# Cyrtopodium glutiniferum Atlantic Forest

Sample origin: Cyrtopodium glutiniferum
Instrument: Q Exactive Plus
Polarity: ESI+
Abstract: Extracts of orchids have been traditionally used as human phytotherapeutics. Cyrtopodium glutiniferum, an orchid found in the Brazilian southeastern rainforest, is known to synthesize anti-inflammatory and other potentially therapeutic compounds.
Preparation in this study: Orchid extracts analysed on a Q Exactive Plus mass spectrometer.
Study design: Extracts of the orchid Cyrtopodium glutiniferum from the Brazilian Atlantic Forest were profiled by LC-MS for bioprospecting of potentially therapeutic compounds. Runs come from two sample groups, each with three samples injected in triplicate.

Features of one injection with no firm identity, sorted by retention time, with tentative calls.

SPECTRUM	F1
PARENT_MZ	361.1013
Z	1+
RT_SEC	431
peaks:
70.0661 <21>[C4H8N+]  84.0816 <60>[C5H10N+]  85.0293 <9>[C4H5O2+]  137.0600 <16>[C8H9O2+]  144.1022 <12>[C7H14NO2+]  155.0431 <18>[C4H8N2NaO3+]
165.0914 <7>[C10H13O2+]  199.0872 <7>[C12H11N2O+]  247.0582 <7>  272.0900 <7>[C13H15NNaO4+ loss of C2H3NO3]  315.0985 <8>  343.0936 <13>
344.0730 <14>  361.1010 <100>[C15H18N2NaO7+ precursor]
//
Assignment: C15H18N2NaO7+; most likely C15H18N2O7 as [M+Na]+. No structure assigned. This scan alone may not settle the call. (p = 0.88)

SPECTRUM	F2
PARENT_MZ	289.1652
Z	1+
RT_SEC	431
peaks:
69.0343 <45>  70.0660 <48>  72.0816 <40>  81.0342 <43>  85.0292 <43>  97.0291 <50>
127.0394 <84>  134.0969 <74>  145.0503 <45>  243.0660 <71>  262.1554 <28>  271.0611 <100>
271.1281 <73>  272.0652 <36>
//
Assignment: Precursor loses HCN to 262.1554. Fragments with one fitting formula: 145.0503 C6H9O4+, 134.0969 C9H12N+, 127.0394 C6H7O3+, 97.0291 C5H5O2+, 85.0292 C4H5O2+, 81.0342 C5H5O+, 72.0816 C4H10N+, 69.0343 C4H5O+.

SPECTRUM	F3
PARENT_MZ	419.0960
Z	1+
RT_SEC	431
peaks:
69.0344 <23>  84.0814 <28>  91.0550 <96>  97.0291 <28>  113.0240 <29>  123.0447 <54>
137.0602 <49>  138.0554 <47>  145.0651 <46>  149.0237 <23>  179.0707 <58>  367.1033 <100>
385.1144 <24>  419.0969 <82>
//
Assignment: Fragments with one fitting formula: 149.0237 C8H5O3+, 145.0651 C10H9O+, 138.0554 C7H8NO2+, 123.0447 C7H7O2+, 113.0240 C5H5O3+, 97.0291 C5H5O2+, 91.0550 C7H7+, 84.0814 C5H10N+.

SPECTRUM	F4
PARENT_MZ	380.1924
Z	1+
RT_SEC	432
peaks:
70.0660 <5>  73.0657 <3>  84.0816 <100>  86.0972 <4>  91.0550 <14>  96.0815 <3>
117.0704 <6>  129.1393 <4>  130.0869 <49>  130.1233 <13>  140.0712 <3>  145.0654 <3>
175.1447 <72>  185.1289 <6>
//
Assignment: Fragments with one fitting formula: 130.1233 C7H16NO+, 130.0869 C6H12NO2+, 117.0704 C9H9+, 91.0550 C7H7+, 84.0816 C5H10N+.

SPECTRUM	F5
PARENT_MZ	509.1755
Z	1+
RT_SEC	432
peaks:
70.0661 <5>[C4H8N+]  72.0817 <3>[C4H10N+]  85.0293 <5>[C4H5O2+]  86.0972 <1>[C5H12N+]  107.0497 <4>[C7H7O+]  120.0814 <3>[C8H10N+]
149.0969 <5>[C10H13O+]  167.1075 <4>[C10H15O2+]  212.0900 <6>[C8H15NNaO4+]  347.1239 <13>[C15H20N2NaO6+]  356.1307 <6>  466.1699 <3>[C20H29NNaO10+ loss of HNCO]
491.1644 <6>  509.1762 <100>[C21H30N2NaO11+ precursor]
//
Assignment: Tentative composition C21H30N2NaO11+. This ion alone may not settle the call. (p = 0.72)

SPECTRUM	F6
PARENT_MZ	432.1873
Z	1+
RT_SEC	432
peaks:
70.0661 <19>[C4H8N+]  84.0814 <10>[C5H10N+]  85.0291 <16>[C4H5O2+]  86.0970 <16>[C5H12N+]  89.0604 <11>[C4H9O2+]  107.0499 <51>[C7H7O+]
109.0290 <10>[C6H5O2+]  127.0396 <17>[C6H7O3+]  137.0602 <100>[C8H9O2+]  142.0866 <12>[C7H12NO2+]  163.0869 <23>  270.1711 <8>[C14H24NO4+]
271.0966 <11>  297.1451 <60>
//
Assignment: Tentative composition C19H30NO10+. This ion alone may not settle the call. (p = 0.69)

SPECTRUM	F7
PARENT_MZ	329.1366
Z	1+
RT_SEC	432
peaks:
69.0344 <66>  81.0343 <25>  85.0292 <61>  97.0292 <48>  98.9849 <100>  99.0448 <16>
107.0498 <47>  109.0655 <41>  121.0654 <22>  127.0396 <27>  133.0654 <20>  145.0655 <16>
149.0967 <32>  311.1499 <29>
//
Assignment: Fragments with one fitting formula: 149.0967 C10H13O+, 127.0396 C6H7O3+, 121.0654 C8H9O+, 109.0655 C7H9O+, 107.0498 C7H7O+, 99.0448 C5H7O2+, 97.0292 C5H5O2+, 85.0292 C4H5O2+, 81.0343 C5H5O+.

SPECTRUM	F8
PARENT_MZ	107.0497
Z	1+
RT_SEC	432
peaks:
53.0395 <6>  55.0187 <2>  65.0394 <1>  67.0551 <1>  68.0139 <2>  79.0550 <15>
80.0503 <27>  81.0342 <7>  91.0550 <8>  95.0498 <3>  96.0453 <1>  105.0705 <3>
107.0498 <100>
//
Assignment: Ion formula C7H7O+; adduct and structure open.

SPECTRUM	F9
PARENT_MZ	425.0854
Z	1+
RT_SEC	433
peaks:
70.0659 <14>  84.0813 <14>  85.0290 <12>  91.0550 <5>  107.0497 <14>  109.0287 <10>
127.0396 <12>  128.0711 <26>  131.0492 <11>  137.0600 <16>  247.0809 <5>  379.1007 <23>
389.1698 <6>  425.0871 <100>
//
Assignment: Fragments with one fitting formula: 128.0711 C6H10NO2+, 127.0396 C6H7O3+, 109.0287 C6H5O2+, 107.0497 C7H7O+, 91.0550 C7H7+, 85.0290 C4H5O2+, 84.0813 C5H10N+, 70.0659 C4H8N+.

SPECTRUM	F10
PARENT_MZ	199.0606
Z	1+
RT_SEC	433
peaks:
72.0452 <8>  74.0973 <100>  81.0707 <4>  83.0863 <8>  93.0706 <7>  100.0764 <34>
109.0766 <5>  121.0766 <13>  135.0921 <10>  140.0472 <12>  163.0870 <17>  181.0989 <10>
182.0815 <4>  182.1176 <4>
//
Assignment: C9H11O5+; most likely C9H10O5 as [M+H]+. No structure assigned. Much of the strong signal is not assigned to this ion.

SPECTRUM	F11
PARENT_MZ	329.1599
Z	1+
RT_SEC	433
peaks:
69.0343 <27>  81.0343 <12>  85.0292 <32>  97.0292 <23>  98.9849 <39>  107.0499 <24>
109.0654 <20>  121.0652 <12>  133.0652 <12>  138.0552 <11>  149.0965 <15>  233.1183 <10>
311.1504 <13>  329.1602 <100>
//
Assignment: Precursor loses H2O to 311.1504, C6H12O6 to 149.0965. Fragments with one fitting formula: 149.0965 C10H13O+, 133.0652 C9H9O+, 121.0652 C8H9O+, 109.0654 C7H9O+, 107.0499 C7H7O+, 97.0292 C5H5O2+, 85.0292 C4H5O2+, 81.0343 C5H5O+, 69.0343 C4H5O+.

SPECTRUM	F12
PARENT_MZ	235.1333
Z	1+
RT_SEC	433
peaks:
81.0707 <73>[C6H9+]  83.0499 <42>[C5H7O+]  93.0706 <32>[C7H9+]  95.0499 <53>[C6H7O+]  102.0557 <100>  107.0862 <67>[C8H11+]
109.1019 <33>[C8H13+]  125.0966 <40>[C8H13O+]  159.0806 <56>[C11H11O+ loss of C3H8O2]  175.1123 <37>[C12H15O+ loss of C2H4O2]  189.1271 <32>  217.1224 <60>
218.0820 <34>  235.1334 <85>[C14H19O3+ precursor]
//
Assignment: Ion formula C14H19O3+; adduct and structure open. (p = 1.00)

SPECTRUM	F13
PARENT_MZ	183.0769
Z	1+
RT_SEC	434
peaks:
84.0816 <22>[C5H10N+ loss of C3HNO3]  95.0500 <16>[C6H7O+ loss of C2H4N2O2]  95.0863 <19>[C7H11+ loss of CN2O3]  99.0449 <14>[C5H7O2+ loss of C3H4N2O]  123.0449 <13>[C7H7O2+ loss of CH4N2O]  123.0811 <32>
124.0762 <37>[C7H10NO+ loss of CHNO2]  131.9747 <15>  137.0964 <12>  138.0919 <26>  165.1029 <16>  166.0504 <100>[C8H8NO3+ loss of NH3]
166.0863 <29>  167.0538 <15>
//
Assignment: Tentative composition C8H11N2O3+. (p = 0.84)

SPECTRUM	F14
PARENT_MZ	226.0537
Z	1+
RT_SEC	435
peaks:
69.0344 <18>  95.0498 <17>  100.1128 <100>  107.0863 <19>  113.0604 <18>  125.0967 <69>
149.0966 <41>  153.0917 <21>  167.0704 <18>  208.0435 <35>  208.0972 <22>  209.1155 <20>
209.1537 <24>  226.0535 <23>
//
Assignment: Precursor loses H2O to 208.0435. Fragments with one fitting formula: 113.0604 C6H9O2+, 107.0863 C8H11+, 95.0498 C6H7O+.

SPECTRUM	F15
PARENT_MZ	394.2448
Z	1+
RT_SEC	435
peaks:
70.0659 <8>[C4H8N+]  107.0498 <18>[C7H7O+]  137.0603 <100>[C8H9O2+]  138.0635 <12>  169.1230 <16>[C10H17O2+]  179.1073 <54>[C11H15O2+]
197.1179 <76>[C11H17O3+]  198.1214 <15>  243.1133 <19>  258.0894 <12>  289.1188 <16>  349.1100 <9>
367.1189 <15>  377.1502 <13>
//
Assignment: Tentative composition C18H36NO8+. This ion alone may not settle the call. (p = 0.55)

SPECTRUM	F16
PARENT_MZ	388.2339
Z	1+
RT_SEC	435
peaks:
86.0972 <10>  89.0605 <100>[C4H9O2+]  98.0972 <28>  107.0499 <11>[C7H7O+]  133.0865 <43>[C6H13O3+]  137.0602 <18>[C8H9O2+]
149.0966 <8>[C10H13O+]  163.0756 <14>[C10H11O2+]  177.1127 <16>[C8H17O4+]  209.1540 <15>[C13H21O2+]  315.1239 <30>  371.2286 <78>
372.2320 <16>  388.2303 <21>
//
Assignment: Tentative composition C19H34NO7+. The call may need more than this one scan. (p = 0.55)

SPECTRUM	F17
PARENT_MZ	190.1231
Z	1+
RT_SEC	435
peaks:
95.0862 <21>[C7H11+ loss of C5H5NO]  105.0706 <18>[C8H9+ loss of C4H7NO]  107.0862 <44>[C8H11+ loss of C4H5NO]  121.0655 <20>[C8H9O+ loss of C4H7N]  121.1019 <33>[C9H13+ loss of C3H3NO]  131.0862 <38>[C10H11+ loss of C2H5NO]
133.1017 <28>[C10H13+ loss of C2H3NO]  135.0811 <21>[C9H11O+ loss of C3H5N]  145.1017 <22>[C11H13+ loss of CH3NO]  147.1173 <21>[C11H15+ loss of HNCO]  149.0239 <36>  149.0967 <100>[C10H13O+ loss of C2H3N]
173.1330 <35>  190.1208 <19>
//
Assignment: Tentative composition C12H16NO+. (p = 0.79)

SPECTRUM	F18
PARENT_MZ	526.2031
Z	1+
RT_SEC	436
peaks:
70.0659 <2>[C4H8N+]  107.0498 <1>  138.0555 <1>  226.0693 <6>[C8H13NNaO5+]  298.0905 <28>  299.0942 <3>
351.1538 <38>[C15H24N2NaO6+]  352.1562 <7>  379.1498 <4>[C16H24N2NaO7+]  380.1547 <1>  397.1593 <16>[C16H26N2NaO8+]  398.1642 <3>
480.1984 <3>[C20H31N3NaO9+ loss of CH2O2]  526.2025 <100>[C21H33N3NaO11+ precursor]
//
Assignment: Tentative composition C21H33N3NaO11+. (p = 0.53)

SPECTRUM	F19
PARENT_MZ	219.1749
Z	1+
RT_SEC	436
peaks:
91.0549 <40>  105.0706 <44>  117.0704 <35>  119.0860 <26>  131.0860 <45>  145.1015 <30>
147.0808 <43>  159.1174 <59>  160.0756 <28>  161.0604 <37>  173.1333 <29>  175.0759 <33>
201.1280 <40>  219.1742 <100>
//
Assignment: Precursor loses C2H6O to 173.1333. Fragments with one fitting formula: 173.1333 C13H17+, 159.1174 C12H15+, 147.0808 C10H11O+, 145.1015 C11H13+, 131.0860 C10H11+, 119.0860 C9H11+, 117.0704 C9H9+, 105.0706 C8H9+, 91.0549 C7H7+.

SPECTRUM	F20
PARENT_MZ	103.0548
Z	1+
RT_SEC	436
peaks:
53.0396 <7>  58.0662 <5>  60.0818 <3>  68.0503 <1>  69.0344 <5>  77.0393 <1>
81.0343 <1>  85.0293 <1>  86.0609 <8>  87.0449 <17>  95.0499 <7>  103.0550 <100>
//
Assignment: Ion formula C8H7+; adduct and structure open. Possibly formed in the source.

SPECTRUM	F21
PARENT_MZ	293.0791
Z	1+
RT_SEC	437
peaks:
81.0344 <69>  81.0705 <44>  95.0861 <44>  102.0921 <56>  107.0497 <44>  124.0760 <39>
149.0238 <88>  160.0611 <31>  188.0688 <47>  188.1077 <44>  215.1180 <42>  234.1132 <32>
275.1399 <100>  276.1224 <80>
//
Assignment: Fragments with one fitting formula: 160.0611 C6H10NO4+, 149.0238 C8H5O3+, 124.0760 C7H10NO+, 107.0497 C7H7O+, 102.0921 C5H12NO+, 95.0861 C7H11+, 81.0705 C6H9+, 81.0344 C5H5O+.

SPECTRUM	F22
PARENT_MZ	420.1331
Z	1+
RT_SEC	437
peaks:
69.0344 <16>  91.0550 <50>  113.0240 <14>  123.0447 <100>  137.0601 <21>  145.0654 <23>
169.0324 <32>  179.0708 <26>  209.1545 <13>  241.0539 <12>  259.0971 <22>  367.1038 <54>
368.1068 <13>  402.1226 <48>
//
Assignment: Fragments with one fitting formula: 123.0447 C7H7O2+, 113.0240 C5H5O3+, 91.0550 C7H7+.

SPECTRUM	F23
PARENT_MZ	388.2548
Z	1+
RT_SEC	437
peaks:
69.0707 <15>[C5H9+]  89.0605 <67>[C4H9O2+]  98.0972 <100>  107.0862 <10>[C8H11+]  125.0967 <42>[C8H13O+]  133.0865 <26>[C6H13O3+]
149.0966 <36>[C10H13O+]  153.0914 <13>[C9H13O2+]  158.1181 <23>[C8H16NO2+]  191.1436 <19>[C13H19O+]  209.1542 <91>[C13H21O2+]  227.1648 <25>[C13H23O3+]
371.2286 <55>[C16H35O9+ loss of NH3]  372.2325 <11>
//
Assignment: Tentative composition C16H38NO9+. (p = 0.85)

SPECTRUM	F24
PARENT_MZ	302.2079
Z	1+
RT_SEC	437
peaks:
72.0816 <100>[C4H10N+]  86.0973 <30>[C5H12N+]  130.0504 <15>[C5H8NO3+]  132.1024 <23>[C6H14NO2+]  140.0472 <15>  143.1185 <26>[C7H15N2O+]
144.1025 <24>[C7H14NO2+]  155.0709 <16>[C8H11O3+]  156.0737 <18>  171.1133 <48>[C8H15N2O2+]  181.0503 <17>  182.0536 <17>
203.1394 <17>[C9H19N2O3+ loss of C5H9NO]  228.0959 <20>
//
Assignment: C14H28N3O4+; most likely C14H27N3O4 as [M+H]+. No structure assigned. This scan alone may not settle the call. (p = 0.87)

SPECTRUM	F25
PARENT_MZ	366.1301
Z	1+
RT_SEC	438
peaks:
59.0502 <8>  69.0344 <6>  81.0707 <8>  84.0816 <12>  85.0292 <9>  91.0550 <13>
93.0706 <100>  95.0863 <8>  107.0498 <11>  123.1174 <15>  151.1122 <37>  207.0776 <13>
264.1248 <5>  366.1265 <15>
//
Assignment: Tentative formulas, best first: C16H20N3O7+ (score 0.67, explains 85%). If right, neutral C16H19N3O7, [M+H]+. If C16H20N3O7+: fragments: 264.1248 C14H18NO4+, 207.0776 C10H11N2O3+, 151.1122 C10H15O+, 123.1174 C9H15+, 107.0498 C7H7O+, 95.0863 C7H11+, 93.0706 C7H9+, 91.0550 C7H7+, 85.0292 C4H5O2+, 84.0816 C5H10N+, 81.0707 C6H9+, 69.0344 C4H5O+, 59.0502 C3H7O+.

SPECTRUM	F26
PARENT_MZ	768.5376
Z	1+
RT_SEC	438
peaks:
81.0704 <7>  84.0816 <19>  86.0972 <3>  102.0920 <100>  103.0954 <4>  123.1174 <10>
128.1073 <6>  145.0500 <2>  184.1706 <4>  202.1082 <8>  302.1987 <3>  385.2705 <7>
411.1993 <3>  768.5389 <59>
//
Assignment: Fragments with one fitting formula: 128.1073 C7H14NO+, 123.1174 C9H15+, 102.0920 C5H12NO+, 84.0816 C5H10N+, 81.0704 C6H9+.

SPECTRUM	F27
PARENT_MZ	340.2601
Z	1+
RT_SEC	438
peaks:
69.0708 <13>[C5H9+]  70.0660 <13>[C4H8N+]  96.0815 <37>[C6H10N+]  113.1079 <19>[C6H13N2+]  114.0920 <48>[C6H12NO+]  137.0602 <45>[C8H9O2+]
205.1189 <21>  209.1655 <43>[C12H21N2O+]  210.1684 <6>  227.1761 <17>[C12H23N2O2+]  311.1038 <11>  322.2498 <41>[C18H32N3O2+ loss of H2O]
323.2536 <16>  340.2605 <100>[C18H34N3O3+ precursor]
//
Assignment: Tentatively O=C1CCCCCNC(=O)CCCCCNC(=O)CCCCCN1 or a related isomer (C18H33N3O3, [M+H]+). (p = 0.50).
Structure candidates for C18H33N3O3 [M+H]+, most likely first: O=C1CCCCCNC(=O)CCCCCNC(=O)CCCCCN1, p=42%; not listed, p=58%

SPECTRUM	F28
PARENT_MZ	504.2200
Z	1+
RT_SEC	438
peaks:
70.0660 <64>[C4H8N+]  85.0293 <81>[C4H5O2+]  86.0971 <59>[C5H12N+]  107.0497 <49>[C7H7O+]  116.0712 <65>[C5H10NO2+]  127.0395 <40>[C6H7O3+]
138.0553 <45>[C7H8NO2+]  145.0293 <39>[C9H5O2+]  145.0499 <40>[C6H9O4+]  163.0606 <100>[C6H11O5+]  177.0554 <54>[C10H9O3+]  212.1285 <34>[C11H18NO3+]
230.1398 <48>[C11H20NO4+]  325.1142 <41>[C12H21O10+]
//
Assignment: C21H34N3O11+; most likely C21H33N3O11 as [M+H]+. No structure assigned. Class: Carboxylic acids and derivatives. This scan alone may not settle the call. (p = 0.85).
Structure candidates for C21H33N3O11 [M+H]+, most likely first: CC(=O)NC1C2OCC(O2)C(O)C1OC(C)C(=O)NC(C(=O)NC(CCC(=O)O)C(=O)O)C(C)C (in silico), p=11%; not listed, p=89%

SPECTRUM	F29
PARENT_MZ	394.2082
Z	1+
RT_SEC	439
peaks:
70.0660 <77>  72.0816 <29>  74.0721 <13>  86.0972 <60>  107.0498 <22>[C7H7O+]  115.0872 <23>
116.0712 <41>  137.0602 <35>[C8H9O2+]  179.1075 <13>[C11H15O2+]  185.1656 <19>  189.1352 <100>  197.1178 <28>[C11H17O3+]
213.1606 <25>  367.1186 <16>
//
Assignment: Tentative composition C17H32NO9+. This scan alone may not settle the call. (p = 0.80)
